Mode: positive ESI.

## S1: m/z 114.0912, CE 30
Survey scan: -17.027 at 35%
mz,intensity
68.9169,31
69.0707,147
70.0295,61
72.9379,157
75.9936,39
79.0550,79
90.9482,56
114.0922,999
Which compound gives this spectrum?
C6H12NO+; most likely C6H11NO as [M+H]+. No structure assigned. tR 29.5 min.
Ranked candidates: Aminocaproic acid, NCCCCCC(=O)O as [M+H-H2O]+: 0.11; Caprolactam, OC1=NCCCCC1 as [M+H]+: 0.09; Leucine, CC(C)CC(N)C(=O)O as [M+H-H2O]+: 0.04; other: 0.76
Assigned peaks: 69.0707 C5H9+ (loss of CH3NO); 70.0295 C3H4NO+ (loss of C3H8); 79.0550 C6H7+ (loss of H2O + NH3); 114.0922 C6H12NO+ (precursor)

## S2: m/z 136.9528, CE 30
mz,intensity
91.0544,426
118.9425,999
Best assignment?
Likely iron adduct ion: FeCH5O4+. This scan alone may not settle the call. tR 29.5 min.

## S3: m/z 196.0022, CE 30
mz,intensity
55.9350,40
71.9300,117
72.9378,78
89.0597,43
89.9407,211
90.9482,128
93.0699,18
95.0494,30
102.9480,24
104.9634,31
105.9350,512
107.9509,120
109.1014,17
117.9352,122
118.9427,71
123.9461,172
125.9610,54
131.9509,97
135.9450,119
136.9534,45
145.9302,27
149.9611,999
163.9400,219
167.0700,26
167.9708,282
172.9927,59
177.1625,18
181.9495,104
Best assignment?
Reads as inorganic or metal-containing ion. tR 29.5 min.

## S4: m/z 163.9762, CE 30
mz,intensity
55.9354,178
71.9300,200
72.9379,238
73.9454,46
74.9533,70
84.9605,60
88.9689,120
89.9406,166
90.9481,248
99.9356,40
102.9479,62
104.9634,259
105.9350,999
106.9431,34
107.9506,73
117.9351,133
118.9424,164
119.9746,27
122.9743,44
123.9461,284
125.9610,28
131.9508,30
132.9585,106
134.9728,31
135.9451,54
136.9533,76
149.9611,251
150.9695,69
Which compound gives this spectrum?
Reads as inorganic or metal-containing ion. tR 29.5 min.

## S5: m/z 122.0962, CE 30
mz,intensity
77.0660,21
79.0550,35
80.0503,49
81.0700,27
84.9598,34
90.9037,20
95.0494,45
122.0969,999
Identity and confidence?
Best ion formula, uncertain: C8H12N+. tR 29.5 min.

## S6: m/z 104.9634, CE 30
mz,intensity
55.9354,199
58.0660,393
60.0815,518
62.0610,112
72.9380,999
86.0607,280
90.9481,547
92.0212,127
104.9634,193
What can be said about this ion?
Likely iron adduct ion: FeCH5O2+. tR 29.5 min.

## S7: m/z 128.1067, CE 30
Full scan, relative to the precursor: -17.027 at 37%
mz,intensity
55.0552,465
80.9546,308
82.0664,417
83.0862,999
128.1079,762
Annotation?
[M+H]+ of C7H13NO; a weak lead is N-Cyclohexylformamide, O=CNC1CCCCC1 or something close to it. tR 29.5 min.
Ranked candidates for C7H13NO [M+H]+: N-Cyclohexylformamide, O=CNC1CCCCC1: 0.48; Cyclohexanecarboxamide, NC(=O)C1CCCCC1: 0.10; other: 0.42
Assigned peaks: 55.0552 C4H7+ (loss of C3H7NO); 82.0664 C5H8N+ (loss of C2H6O); 83.0862 C6H11+ (loss of CH3NO); 128.1079 C7H14NO+ (precursor)

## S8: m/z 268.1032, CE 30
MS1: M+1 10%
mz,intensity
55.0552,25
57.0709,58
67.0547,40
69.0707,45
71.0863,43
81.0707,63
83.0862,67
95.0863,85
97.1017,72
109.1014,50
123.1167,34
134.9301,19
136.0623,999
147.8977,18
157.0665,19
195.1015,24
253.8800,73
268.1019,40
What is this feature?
Tentatively Adenosine, Nc1ncnc2c1ncn2C1OC(CO)C(O)C1O (C10H13N5O4, [M+H]+). tR 29.4 min.
Ranked candidates for C10H13N5O4 [M+H]+: Adenosine, Nc1ncnc2c1ncn2C1OC(CO)C(O)C1O: 0.54; other: 0.46
Assigned peaks: 57.0709 C4H9+; 67.0547 C5H7+; 69.0707 C5H9+; 71.0863 C5H11+; 81.0707 C6H9+; 83.0862 C6H11+; 95.0863 C7H11+; 97.1017 C7H13+; 136.0623 C5H6N5+; 268.1019 C10H14N5O4+ (precursor)

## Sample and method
Organism or sample type: Homo sapiens
MS platform: Agilent 6545 QTOF
Extract: 80% methanol
Genotype: control (empty vector)
Strain: MDA-MB-231
Material: breast cancer cells
Sample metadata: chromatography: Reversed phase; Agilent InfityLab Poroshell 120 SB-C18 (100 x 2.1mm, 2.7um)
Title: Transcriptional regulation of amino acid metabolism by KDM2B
